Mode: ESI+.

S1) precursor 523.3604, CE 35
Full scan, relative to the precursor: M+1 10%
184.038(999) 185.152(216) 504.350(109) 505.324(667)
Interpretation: Ion formula probably C26H53NO7P+. What was isolated is the M+1 isotope of that ion. Estimated probability 0.66. tR 2596 s.

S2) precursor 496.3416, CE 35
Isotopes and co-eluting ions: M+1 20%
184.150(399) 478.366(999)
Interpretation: The ion is C24H51NO7P+. A better scan would help confirm this. Much of the strong signal is not assigned to this ion. tR 2597 s.

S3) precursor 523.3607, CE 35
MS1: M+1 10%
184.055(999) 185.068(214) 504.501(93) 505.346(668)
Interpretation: Ion formula probably C26H53NO7P+. What was isolated is the M+1 isotope of that ion. tR 2598 s.

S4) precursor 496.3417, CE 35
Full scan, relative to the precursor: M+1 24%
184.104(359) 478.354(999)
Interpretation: The ion is C24H51NO7P+. A better scan would help confirm this. Much of the strong signal is not assigned to this ion. tR 2598 s.

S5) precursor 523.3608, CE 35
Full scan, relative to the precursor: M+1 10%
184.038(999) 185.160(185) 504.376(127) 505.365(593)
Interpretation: Ion formula probably C26H53NO7P+. What was isolated is the M+1 isotope of that ion. tR 2599 s.

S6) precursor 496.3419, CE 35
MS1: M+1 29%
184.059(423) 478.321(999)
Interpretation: The ion is C24H51NO7P+. A better scan would help confirm this. Much of the strong signal is not assigned to this ion. tR 2600 s.

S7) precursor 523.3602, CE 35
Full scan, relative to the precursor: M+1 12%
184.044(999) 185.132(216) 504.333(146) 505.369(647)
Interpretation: Ion formula probably C26H53NO7P+. What was isolated is the M+1 isotope of that ion. tR 2601 s.

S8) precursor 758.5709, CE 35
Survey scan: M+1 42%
477.340(366) 479.399(430) 480.830(423) 496.390(839)[C29H55NO3P+] 498.722(138) 500.382(110)[C28H55NO4P+] 501.592(328) 502.271(999) 581.568(339)[C41H73O+ loss of CH8NO7P] 617.486(508) 739.905(131)
Interpretation: Ion formula probably C42H81NO8P+. Estimated probability 0.52. tR 2606 s.

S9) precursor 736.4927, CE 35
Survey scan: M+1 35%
595.378(999)[C33H56O7P+ loss of C8H15NO] 680.153(25)
Interpretation: Ion formula probably C41H71NO8P+. Estimated probability 0.62. tR 2635 s.

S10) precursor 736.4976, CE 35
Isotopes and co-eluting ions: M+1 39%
595.380(999)[C33H56O7P+ loss of C8H15NO]
Interpretation: Ion formula probably C41H71NO8P+. A better scan would help confirm this. Estimated probability 0.69. tR 2642 s.

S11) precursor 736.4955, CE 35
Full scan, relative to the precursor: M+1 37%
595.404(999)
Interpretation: Ion formula probably C41H71NO8P+. A better scan would help confirm this. Estimated probability 0.69. tR 2646 s.

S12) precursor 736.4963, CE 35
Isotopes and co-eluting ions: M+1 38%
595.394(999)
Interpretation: Ion formula probably C41H71NO8P+. A better scan would help confirm this. Estimated probability 0.69. tR 2648 s.

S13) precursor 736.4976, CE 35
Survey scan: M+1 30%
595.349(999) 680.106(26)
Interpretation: Ion formula probably C41H71NO8P+. A better scan would help confirm this. Much of the strong signal is not assigned to this ion. tR 2650 s.

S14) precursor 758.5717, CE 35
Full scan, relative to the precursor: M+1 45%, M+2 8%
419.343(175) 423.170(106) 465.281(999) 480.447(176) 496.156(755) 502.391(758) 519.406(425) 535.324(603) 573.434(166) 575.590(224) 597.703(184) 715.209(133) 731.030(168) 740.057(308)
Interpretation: A weak lead: PC 34:2, C42H80NO8P, [M+H]+. tR 2655 s.

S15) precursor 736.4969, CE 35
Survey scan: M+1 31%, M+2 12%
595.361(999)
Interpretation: Ion formula probably C41H71NO8P+. A better scan would help confirm this. Estimated probability 0.69. tR 2657 s.

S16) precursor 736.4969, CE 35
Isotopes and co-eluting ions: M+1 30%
595.379(999)[C33H56O7P+ loss of C8H15NO]
Interpretation: Ion formula probably C41H71NO8P+. A better scan would help confirm this. Estimated probability 0.69. tR 2659 s.

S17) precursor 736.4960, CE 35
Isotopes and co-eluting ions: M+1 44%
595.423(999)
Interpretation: Ion formula probably C41H71NO8P+. A better scan would help confirm this. tR 2660 s.

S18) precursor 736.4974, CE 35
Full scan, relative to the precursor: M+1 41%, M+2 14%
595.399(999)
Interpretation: Ion formula probably C41H71NO8P+. A better scan would help confirm this. Estimated probability 0.69. tR 2666 s.

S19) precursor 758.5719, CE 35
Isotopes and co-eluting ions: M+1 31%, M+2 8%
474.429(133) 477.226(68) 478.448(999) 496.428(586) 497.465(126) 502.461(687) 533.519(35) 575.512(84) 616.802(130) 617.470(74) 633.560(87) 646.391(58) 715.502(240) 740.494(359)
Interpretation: Ion formula probably C42H81NO8P+. tR 2678 s.

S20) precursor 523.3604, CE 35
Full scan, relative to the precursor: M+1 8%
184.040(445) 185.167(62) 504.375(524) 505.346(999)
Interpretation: Ion formula probably C26H53NO7P+. What was isolated is the M+1 isotope of that ion. tR 2695 s.

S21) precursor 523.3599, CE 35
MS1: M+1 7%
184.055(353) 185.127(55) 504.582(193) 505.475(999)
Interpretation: Ion formula probably C26H53NO7P+. What was isolated is the M+1 isotope of that ion. tR 2697 s.

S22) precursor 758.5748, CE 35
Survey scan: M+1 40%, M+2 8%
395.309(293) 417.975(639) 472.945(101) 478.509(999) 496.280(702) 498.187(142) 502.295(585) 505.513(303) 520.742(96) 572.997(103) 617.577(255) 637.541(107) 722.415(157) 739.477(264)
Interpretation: Ion formula probably C42H81NO8P+. A better scan would help confirm this. tR 2698 s.

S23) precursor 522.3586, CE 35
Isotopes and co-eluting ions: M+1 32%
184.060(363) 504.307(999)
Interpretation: The ion is C26H53NO7P+. A better scan would help confirm this. Much of the strong signal is not assigned to this ion. tR 2700 s.

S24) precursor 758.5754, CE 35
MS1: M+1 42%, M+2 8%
466.351(83)[C27H48NO5+] 478.517(360) 479.332(122) 496.446(661) 502.351(999)[C23H53NO8P+] 520.103(101) 574.268(38) 616.169(53) 617.385(141) 641.061(66) 650.516(48) 653.412(51) 691.200(65) 715.313(81)
Interpretation: Ion formula probably C42H81NO8P+. A better scan would help confirm this. Estimated probability 0.73. tR 2700 s.

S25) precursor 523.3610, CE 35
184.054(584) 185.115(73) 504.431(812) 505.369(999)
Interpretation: Ion formula probably C26H53NO7P+. What was isolated is the M+1 isotope of that ion. tR 2700 s.

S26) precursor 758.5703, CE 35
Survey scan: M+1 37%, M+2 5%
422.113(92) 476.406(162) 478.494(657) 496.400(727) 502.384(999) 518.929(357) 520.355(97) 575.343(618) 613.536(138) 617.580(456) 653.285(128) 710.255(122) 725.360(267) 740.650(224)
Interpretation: Ion formula probably C42H81NO8P+. A better scan would help confirm this. tR 2701 s.

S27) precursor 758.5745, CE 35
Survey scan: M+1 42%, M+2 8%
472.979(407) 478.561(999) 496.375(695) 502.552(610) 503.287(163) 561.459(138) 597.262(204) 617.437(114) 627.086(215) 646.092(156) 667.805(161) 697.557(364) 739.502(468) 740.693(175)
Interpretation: Ion formula probably C42H81NO8P+. A better scan would help confirm this. tR 2703 s.

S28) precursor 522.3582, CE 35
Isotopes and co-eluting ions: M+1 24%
184.023(377) 504.340(999)[C26H51NO6P+ loss of H2O]
Interpretation: The ion is C26H53NO7P+. A better scan would help confirm this. Estimated probability 0.90. tR 2703 s.

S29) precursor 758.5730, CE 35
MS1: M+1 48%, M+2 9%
267.215(242) 437.457(164) 496.339(477)[C24H51NO7P+] 501.392(101) 502.431(999) 519.825(197) 575.648(144) 617.627(65) 660.199(43) 670.581(156) 736.033(101) 740.286(51)
Interpretation: Ion formula probably C42H81NO8P+. A better scan would help confirm this. Estimated probability 0.73. tR 2705 s.

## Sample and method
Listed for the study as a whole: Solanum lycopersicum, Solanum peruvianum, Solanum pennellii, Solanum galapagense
MS platform: LTQ-FT (Thermo Fisher Scientific)
Run details: tissue: fruit; cultivar: LA1589; organism: Solanum pimpinellifolium
Study: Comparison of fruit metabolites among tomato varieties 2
